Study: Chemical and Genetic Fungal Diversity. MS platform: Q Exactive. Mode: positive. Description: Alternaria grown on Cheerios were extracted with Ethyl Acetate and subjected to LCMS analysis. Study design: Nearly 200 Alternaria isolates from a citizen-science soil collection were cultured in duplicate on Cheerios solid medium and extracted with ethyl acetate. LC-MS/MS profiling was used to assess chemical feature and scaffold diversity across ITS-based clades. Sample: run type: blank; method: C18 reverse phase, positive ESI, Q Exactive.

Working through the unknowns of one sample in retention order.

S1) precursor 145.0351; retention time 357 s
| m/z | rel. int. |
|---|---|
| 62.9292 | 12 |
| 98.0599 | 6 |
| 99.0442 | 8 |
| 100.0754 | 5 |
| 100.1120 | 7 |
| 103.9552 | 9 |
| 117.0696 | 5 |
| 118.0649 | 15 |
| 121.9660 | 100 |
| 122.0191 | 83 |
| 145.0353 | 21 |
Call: Formula: undetermined. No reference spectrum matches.

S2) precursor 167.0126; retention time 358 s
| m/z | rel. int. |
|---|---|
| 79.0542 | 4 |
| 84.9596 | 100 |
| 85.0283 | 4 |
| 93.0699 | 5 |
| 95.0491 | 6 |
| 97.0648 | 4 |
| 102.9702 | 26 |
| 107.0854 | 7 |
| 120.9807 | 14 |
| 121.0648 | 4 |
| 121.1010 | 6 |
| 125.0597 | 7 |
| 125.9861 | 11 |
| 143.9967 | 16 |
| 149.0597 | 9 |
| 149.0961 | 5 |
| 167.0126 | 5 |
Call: Likely inorganic or metal-containing ion.

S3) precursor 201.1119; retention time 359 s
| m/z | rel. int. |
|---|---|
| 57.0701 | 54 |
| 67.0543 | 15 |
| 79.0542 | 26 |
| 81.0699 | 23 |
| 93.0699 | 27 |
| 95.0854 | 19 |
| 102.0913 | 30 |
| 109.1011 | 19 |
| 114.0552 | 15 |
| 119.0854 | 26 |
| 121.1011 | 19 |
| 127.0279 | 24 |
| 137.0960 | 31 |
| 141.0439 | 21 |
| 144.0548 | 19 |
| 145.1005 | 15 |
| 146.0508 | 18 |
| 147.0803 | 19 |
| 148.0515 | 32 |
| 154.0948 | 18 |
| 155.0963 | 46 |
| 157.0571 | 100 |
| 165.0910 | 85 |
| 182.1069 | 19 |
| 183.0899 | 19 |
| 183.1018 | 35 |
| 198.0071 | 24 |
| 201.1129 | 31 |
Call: Likely formula C10H16O4 ([M+H]+, ion C10H17O4+).

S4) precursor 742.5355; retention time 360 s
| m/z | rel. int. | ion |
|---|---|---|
| 57.0700 | 5 | C4H9+ |
| 67.0543 | 14 | C5H7+ |
| 69.0698 | 11 | C5H9+ |
| 81.0698 | 16 | C6H9+ |
| 83.0855 | 7 | C6H11+ |
| 93.0698 | 4 | C7H9+ |
| 95.0855 | 18 | C7H11+ |
| 97.1011 | 5 | C7H13+ |
| 107.0853 | 6 | C8H11+ |
| 109.1011 | 10 | C8H13+ |
| 121.1012 | 7 | C9H13+ |
| 123.1165 | 6 | C9H15+ |
| 135.1167 | 4 | C10H15+ |
| 164.1066 | 6 | C10H14NO+ |
| 192.1012 | 6 | C11H14NO2+ |
| 306.2787 | 100 | C20H36NO+ |
| 307.2820 | 30 |  |
| 308.2943 | 55 | C20H38NO+ |
| 309.2975 | 5 |  |
| 337.2750 | 9 |  |
| 338.2777 | 4 |  |
| 339.2888 | 12 | C21H39O3+ |
| 601.5179 | 22 | C39H69O4+ (C2H8NO4P lost) |
Call: [M+H]+ of C41H76NO8P; a weak lead is LNAPE 18:1/N-18:2, CCCCCC=CCC=CCCCCCCCC(=O)NCCOP(=O)(O)OCC(O)COC(=O)CCCCCCCC=CCCCCCCCC or something close to it. Likely class: Glycerophospholipids.
Chance of each structure for C41H76NO8P [M+H]+: LNAPE 18:1/N-18:2, CCCCCC=CCC=CCCCCCCCC(=O)NCCOP(=O)(O)OCC(O)COC(=O)CCCCCCCC=CCCCCCCCC: 55%; other: 45%

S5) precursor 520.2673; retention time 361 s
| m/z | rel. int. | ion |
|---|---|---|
| 184.0728 | 19 | C10H11NNaO+ |
| 380.2189 | 100 | C22H31NNaO3+ (C7H8O3 lost) |
| 381.2213 | 10 |  |
| 520.2665 | 62 | C29H39NNaO6+ (precursor) |
Call: Likely formula C29H39NO6 ([M+Na]+, ion C29H39NNaO6+).

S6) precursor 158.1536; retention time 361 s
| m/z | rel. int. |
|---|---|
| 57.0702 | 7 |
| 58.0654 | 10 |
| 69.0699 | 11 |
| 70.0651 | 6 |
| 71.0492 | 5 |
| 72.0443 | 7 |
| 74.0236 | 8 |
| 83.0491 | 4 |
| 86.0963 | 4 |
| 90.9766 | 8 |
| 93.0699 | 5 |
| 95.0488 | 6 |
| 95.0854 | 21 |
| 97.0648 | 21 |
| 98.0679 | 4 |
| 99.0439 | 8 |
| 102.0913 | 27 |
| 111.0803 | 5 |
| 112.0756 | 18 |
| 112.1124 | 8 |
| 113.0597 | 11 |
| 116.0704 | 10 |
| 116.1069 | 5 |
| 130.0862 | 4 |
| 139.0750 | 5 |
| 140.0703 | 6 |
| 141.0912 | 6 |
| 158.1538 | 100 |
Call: Likely formula C9H19NO ([M+H]+, ion C9H20NO+).

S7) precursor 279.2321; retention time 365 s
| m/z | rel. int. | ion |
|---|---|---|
| 57.0701 | 24 | C4H9+ |
| 67.0542 | 41 | C5H7+ |
| 69.0698 | 16 | C5H9+ |
| 69.9123 | 20 |  |
| 71.0855 | 16 | C5H11+ |
| 81.0698 | 60 | C6H9+ (C12H22O2 lost) |
| 93.0698 | 17 | C7H9+ (C11H22O2 lost) |
| 95.0491 | 20 | C6H7O+ (C12H24O lost) |
| 95.0854 | 71 | C7H11+ (C11H20O2 lost) |
| 99.0803 | 13 | C6H11O+ (C12H20O lost) |
| 105.0696 | 13 | C8H9+ (C10H22O2 lost) |
| 107.0855 | 19 | C8H11+ (C10H20O2 lost) |
| 109.1010 | 30 | C8H13+ (C10H18O2 lost) |
| 119.0852 | 12 | C9H11+ (C9H20O2 lost) |
| 121.1011 | 19 | C9H13+ (C9H18O2 lost) |
| 123.1166 | 24 | C9H15+ (C9H16O2 lost) |
| 135.1168 | 14 | C10H15+ (C8H16O2 lost) |
| 137.1326 | 14 | C10H17+ (C8H14O2 lost) |
| 147.1167 | 13 | C11H15+ (C7H16O2 lost) |
| 149.0231 | 100 |  |
| 173.1323 | 13 |  |
| 205.0858 | 18 |  |
| 217.0858 | 23 |  |
| 219.0561 | 54 |  |
| 243.0652 | 18 |  |
| 261.0756 | 36 |  |
| 261.2214 | 15 | C18H29O+ (H2O lost) |
| 279.2305 | 58 | C18H31O2+ (precursor) |
Call: Composition C18H31O2+; not identified further.

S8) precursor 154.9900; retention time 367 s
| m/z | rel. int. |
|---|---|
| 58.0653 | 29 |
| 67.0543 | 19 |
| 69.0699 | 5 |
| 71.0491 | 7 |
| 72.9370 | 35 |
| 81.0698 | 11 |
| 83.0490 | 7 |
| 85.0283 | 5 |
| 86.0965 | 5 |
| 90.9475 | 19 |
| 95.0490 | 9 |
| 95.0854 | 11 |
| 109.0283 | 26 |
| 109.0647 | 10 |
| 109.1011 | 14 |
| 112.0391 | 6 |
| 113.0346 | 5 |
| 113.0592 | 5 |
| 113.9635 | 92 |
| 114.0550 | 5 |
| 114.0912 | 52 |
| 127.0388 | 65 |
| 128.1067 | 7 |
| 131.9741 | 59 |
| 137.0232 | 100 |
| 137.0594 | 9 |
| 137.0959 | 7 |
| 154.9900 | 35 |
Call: Probably not a sample metabolite as such: iron adduct ion, FeC4H7N2O+.

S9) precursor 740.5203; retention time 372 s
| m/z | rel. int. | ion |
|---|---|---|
| 67.0543 | 5 | C5H7+ |
| 81.0700 | 6 | C6H9+ |
| 95.0856 | 7 | C7H11+ |
| 109.1010 | 5 | C8H13+ |
| 306.2788 | 100 | C20H36NO+ |
| 307.2820 | 13 |  |
| 337.2732 | 12 | C21H37O3+ |
| 599.5031 | 7 | C39H67O4+ (C2H8NO4P lost) |
Call: Likely formula C41H74NO8P ([M+H]+, ion C41H75NO8P+). Likely class: Glycerophospholipids.
Chance of each structure for C41H74NO8P [M+H]+: LNAPE 18:2/N-18:2, CCCCCC=CCC=CCCCCCCCC(=O)NCCOP(=O)(O)OCC(O)COC(=O)CCCCCCCC=CCC=CCCCCC: 30%; other: 70%

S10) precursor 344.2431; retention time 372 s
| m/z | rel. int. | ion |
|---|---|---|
| 55.0545 | 8 | C4H7+ |
| 57.0703 | 6 | C4H9+ |
| 60.0447 | 12 | C2H6NO+ |
| 67.0543 | 26 | C5H7+ |
| 69.0699 | 12 | C5H9+ |
| 71.0855 | 6 | C5H11+ |
| 77.0052 | 4 |  |
| 81.0699 | 46 | C6H9+ |
| 83.0856 | 12 | C6H11+ |
| 95.0157 | 48 |  |
| 95.0855 | 43 | C7H11+ |
| 97.1007 | 5 | C7H13+ |
| 101.0237 | 6 | C4H5O3+ |
| 102.0913 | 100 | C5H12NO+ |
| 105.0695 | 6 | C8H9+ |
| 109.1012 | 29 | C8H13+ |
| 118.0319 | 8 |  |
| 119.0852 | 7 | C9H11+ |
| 123.1170 | 44 | C9H15+ |
| 147.1168 | 8 | C11H15+ (C7H19NO5 lost) |
| 154.0504 | 5 | C7H8NO3+ (C11H26O2 lost) |
| 223.8761 | 5 |  |
| 244.1539 | 35 | C12H22NO4+ (C6H12O lost) |
| 258.0655 | 7 |  |
| 298.2177 | 6 |  |
| 303.1554 | 6 |  |
| 325.2544 | 7 |  |
| 344.2449 | 48 | C18H34NO5+ (precursor) |
Call: Likely formula C18H33NO5 ([M+H]+, ion C18H34NO5+). Likely class: Fatty Acyls. A better scan would help confirm this.
Chance of each structure for C18H33NO5 [M+H]+: CCCOC(=O)CCC(=O)OC1CC(C)(C)N(CCO)C(C)(C)C1 (in silico): 6%; CC(C)OC(=O)CCC(=O)OC1CC(C)(C)N(CCO)C(C)(C)C1 (in silico): 4%; other: 90%

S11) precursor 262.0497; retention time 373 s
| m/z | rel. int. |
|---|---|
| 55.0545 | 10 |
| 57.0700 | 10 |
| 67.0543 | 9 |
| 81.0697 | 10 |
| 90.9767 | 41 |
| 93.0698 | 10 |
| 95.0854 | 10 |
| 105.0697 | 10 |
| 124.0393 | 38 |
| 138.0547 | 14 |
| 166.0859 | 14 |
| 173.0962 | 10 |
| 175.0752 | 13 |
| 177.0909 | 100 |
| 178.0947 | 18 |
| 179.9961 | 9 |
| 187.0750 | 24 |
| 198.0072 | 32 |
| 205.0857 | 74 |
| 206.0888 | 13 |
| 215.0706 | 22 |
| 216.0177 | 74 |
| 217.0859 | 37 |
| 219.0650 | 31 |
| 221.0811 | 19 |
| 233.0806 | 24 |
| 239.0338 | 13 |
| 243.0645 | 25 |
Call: Probably not a sample metabolite as such: calcium adduct ion, CaC7H15N4O2Cl+.

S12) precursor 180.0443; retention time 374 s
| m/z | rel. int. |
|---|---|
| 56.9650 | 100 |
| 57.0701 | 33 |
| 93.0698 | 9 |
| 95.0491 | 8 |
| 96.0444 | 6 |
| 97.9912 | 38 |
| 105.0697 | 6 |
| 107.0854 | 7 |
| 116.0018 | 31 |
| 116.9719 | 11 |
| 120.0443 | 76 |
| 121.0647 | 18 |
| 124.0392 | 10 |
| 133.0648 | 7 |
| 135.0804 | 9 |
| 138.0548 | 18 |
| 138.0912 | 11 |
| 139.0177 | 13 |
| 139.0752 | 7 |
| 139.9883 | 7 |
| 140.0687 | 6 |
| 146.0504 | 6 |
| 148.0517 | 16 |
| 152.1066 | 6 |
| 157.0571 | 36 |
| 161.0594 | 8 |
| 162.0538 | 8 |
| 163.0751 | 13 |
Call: Probably not a sample metabolite as such: calcium adduct ion, CaC6H10N3O+. A better scan would help confirm this.

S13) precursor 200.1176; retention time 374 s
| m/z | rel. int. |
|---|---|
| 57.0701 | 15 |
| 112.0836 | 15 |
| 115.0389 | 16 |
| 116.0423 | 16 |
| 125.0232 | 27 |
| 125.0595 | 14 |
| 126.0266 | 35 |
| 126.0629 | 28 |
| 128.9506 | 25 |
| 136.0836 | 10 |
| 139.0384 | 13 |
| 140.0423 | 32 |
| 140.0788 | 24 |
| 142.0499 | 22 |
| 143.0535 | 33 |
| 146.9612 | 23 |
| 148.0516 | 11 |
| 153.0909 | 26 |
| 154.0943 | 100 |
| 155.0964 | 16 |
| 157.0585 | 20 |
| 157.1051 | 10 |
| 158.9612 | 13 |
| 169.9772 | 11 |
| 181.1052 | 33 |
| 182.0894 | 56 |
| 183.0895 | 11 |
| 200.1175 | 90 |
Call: Low-mass fragments fit 57.0701 C4H9+. Formula: undetermined. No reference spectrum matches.

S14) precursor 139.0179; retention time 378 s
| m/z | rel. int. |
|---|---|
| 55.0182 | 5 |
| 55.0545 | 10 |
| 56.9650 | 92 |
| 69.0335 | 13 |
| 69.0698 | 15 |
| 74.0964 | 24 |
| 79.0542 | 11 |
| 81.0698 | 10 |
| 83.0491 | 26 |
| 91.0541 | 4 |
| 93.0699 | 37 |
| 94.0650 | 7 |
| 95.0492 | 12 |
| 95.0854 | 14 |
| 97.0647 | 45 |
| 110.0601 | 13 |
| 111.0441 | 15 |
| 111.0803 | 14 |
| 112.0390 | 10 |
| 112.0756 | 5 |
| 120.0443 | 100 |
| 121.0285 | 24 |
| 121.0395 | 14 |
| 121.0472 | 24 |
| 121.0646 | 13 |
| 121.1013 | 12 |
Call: Probably not a sample metabolite as such: calcium adduct ion, CaC4H7N2O+. A better scan would help confirm this.

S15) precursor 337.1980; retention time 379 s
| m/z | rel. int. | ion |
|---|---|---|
| 55.0545 | 2 | C4H7+ |
| 57.0337 | 2 | C3H5O+ |
| 57.0702 | 1 | C4H9+ |
| 67.0543 | 5 | C5H7+ |
| 69.0699 | 4 | C5H9+ |
| 79.0541 | 1 | C6H7+ |
| 81.0698 | 6 | C6H9+ |
| 83.0854 | 3 | C6H11+ |
| 93.0700 | 2 | C7H9+ |
| 95.0854 | 5 | C7H11+ |
| 97.1012 | 1 | C7H13+ |
| 107.0852 | 1 | C8H11+ |
| 109.1011 | 3 | C8H13+ |
| 119.0855 | 2 | C9H11+ |
| 121.1011 | 1 | C9H13+ |
| 123.1166 | 2 | C9H15+ |
| 133.1012 | 1 | C10H13+ |
| 212.9719 | 3 |  |
| 226.9506 | 4 |  |
| 230.9824 | 2 |  |
| 231.9543 | 2 |  |
| 235.9875 | 2 |  |
| 240.9667 | 14 |  |
| 258.9772 | 2 |  |
| 281.9944 | 3 |  |
| 293.1716 | 4 | C13H21N6O2+ (C2H4O lost) |
| 315.0639 | 1 |  |
| 337.1978 | 100 | C15H25N6O3+ (precursor) |
Call: Tentative composition C15H25N6O3+. A better scan would help confirm this.

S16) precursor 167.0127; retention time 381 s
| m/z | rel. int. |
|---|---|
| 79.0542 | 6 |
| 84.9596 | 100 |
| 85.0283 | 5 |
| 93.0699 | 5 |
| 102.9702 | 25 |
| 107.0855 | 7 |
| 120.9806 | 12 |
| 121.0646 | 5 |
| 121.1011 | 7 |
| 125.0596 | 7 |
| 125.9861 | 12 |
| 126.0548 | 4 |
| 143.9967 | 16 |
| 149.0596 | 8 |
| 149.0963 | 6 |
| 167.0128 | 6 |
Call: Likely inorganic or metal-containing ion.

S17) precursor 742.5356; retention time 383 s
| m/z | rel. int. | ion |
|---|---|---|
| 55.0545 | 4 | C4H7+ |
| 67.0543 | 11 | C5H7+ |
| 69.0699 | 9 | C5H9+ |
| 81.0698 | 16 | C6H9+ |
| 83.0854 | 8 | C6H11+ |
| 93.0699 | 5 | C7H9+ |
| 95.0854 | 15 | C7H11+ |
| 97.1012 | 5 | C7H13+ |
| 109.1011 | 8 | C8H13+ |
| 121.1011 | 6 | C9H13+ |
| 135.1169 | 5 | C10H15+ |
| 306.2787 | 100 | C20H36NO+ |
| 307.2819 | 29 |  |
| 308.2942 | 50 | C20H38NO+ |
| 309.2973 | 6 |  |
| 337.2736 | 8 | C21H37O3+ |
| 339.2887 | 13 | C21H39O3+ |
| 601.5178 | 22 | C39H69O4+ (C2H8NO4P lost) |
Call: [M+H]+ of C41H76NO8P; a weak lead is LNAPE 18:1/N-18:2, CCCCCC=CCC=CCCCCCCCC(=O)NCCOP(=O)(O)OCC(O)COC(=O)CCCCCCCC=CCCCCCCCC or something close to it. Likely class: Glycerophospholipids.
Chance of each structure for C41H76NO8P [M+H]+: LNAPE 18:1/N-18:2, CCCCCC=CCC=CCCCCCCCC(=O)NCCOP(=O)(O)OCC(O)COC(=O)CCCCCCCC=CCCCCCCCC: 56%; other: 44%

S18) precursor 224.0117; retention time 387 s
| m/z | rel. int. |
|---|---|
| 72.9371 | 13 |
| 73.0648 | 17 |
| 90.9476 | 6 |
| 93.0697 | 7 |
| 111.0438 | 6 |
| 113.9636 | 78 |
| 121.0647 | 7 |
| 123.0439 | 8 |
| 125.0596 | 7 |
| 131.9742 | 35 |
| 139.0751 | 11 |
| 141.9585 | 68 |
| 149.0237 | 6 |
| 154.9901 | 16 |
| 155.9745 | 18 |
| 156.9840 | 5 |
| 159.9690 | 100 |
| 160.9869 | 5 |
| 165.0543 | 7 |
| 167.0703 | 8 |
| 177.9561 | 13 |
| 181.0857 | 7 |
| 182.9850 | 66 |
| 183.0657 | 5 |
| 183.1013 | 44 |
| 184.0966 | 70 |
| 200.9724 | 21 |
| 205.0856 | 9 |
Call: Probably not a sample metabolite as such: iron adduct ion, FeC7H10N3O2+.

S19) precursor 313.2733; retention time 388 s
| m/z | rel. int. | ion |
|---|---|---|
| 57.0337 | 15 | C3H5O+ |
| 57.0701 | 48 | C4H9+ |
| 67.0543 | 14 | C5H7+ |
| 69.0699 | 13 | C5H9+ |
| 71.0855 | 42 | C5H11+ |
| 81.0699 | 20 | C6H9+ |
| 83.0853 | 14 | C6H11+ |
| 84.9595 | 4 |  |
| 85.1011 | 23 | C6H13+ |
| 91.0541 | 16 | C7H7+ |
| 95.0858 | 29 | C7H11+ |
| 97.0649 | 3 | C6H9O+ |
| 97.1011 | 11 | C7H13+ |
| 98.9841 | 4 |  |
| 109.1012 | 18 | C8H13+ |
| 123.1166 | 4 | C9H15+ (C10H22O3 lost) |
| 135.1167 | 3 | C10H15+ (C9H22O3 lost) |
| 192.9104 | 4 |  |
| 220.9054 | 6 |  |
| 238.9153 | 4 |  |
| 248.9002 | 20 |  |
| 266.9107 | 13 |  |
| 268.0966 | 20 |  |
| 271.9168 | 9 |  |
| 273.0751 | 14 |  |
| 279.2317 | 5 | C18H31O2+ (CH6O lost) |
| 286.1068 | 5 |  |
| 313.2732 | 100 | C19H37O3+ (precursor) |
Call: Tentatively the lipid MG 16:0 (C19H38O4, [M+H-H2O]+).
